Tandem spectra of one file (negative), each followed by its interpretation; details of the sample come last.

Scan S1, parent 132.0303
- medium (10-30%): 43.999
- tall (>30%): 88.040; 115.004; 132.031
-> [M-H]- of C4H7NO4, probably Aspartic acid, NC(CC(=O)O)C(=O)O. Likely class: Carboxylic acids and derivatives. Confidence 0.81.
Peak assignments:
- 132.031 = precursor
- 115.004 = C4H3O4- loss of NH3
- 88.040 = C3H6NO2- loss of CO2
Possible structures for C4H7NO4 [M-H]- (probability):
- 0.81 Aspartic acid, NC(CC(=O)O)C(=O)O
- 0.19 something else

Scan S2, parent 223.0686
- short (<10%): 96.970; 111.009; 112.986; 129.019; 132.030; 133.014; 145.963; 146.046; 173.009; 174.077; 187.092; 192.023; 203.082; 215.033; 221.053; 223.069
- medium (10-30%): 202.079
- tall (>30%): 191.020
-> Low-mass fragments fit 174.077 C7H12NO4-, 146.046 C5H8NO4-, 111.009 C5H3O3-.

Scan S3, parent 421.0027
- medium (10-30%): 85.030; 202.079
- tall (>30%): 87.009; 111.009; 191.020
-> Low-mass fragments fit 111.009 C5H3O3-, 87.009 C3H3O3-, 85.030 C4H5O2-.

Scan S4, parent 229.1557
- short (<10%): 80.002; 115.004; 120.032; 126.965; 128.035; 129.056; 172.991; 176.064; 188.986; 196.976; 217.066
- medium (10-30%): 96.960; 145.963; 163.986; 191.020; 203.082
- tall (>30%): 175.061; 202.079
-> Low-mass fragments fit 128.035 C5H6NO3-.

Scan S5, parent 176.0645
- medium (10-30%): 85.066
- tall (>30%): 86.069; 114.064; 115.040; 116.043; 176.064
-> Composition C7H11O5-; not identified further. The selected precursor is its M+1 isotope peak.

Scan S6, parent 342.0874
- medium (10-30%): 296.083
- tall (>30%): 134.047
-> Composition C12H16N5O5S-; not identified further. Likely class: 5'-deoxyribonucleosides. Confidence 1.00.
Peak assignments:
- 296.083 = C11H14N5O3S- loss of CH2O2
- 134.047 = C5H4N5-

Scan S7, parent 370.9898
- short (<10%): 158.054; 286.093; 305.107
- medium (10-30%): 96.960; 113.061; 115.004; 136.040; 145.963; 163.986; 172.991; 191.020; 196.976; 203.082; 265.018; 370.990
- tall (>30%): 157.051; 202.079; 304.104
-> Low-mass fragments fit 157.051 C7H9O4-, 115.004 C4H3O4-, 113.061 C6H9O2-.

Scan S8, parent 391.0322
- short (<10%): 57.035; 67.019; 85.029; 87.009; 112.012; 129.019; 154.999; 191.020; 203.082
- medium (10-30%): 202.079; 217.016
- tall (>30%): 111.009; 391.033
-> Low-mass fragments fit 111.009 C5H3O3-, 87.009 C3H3O3-, 85.029 C4H5O2-.
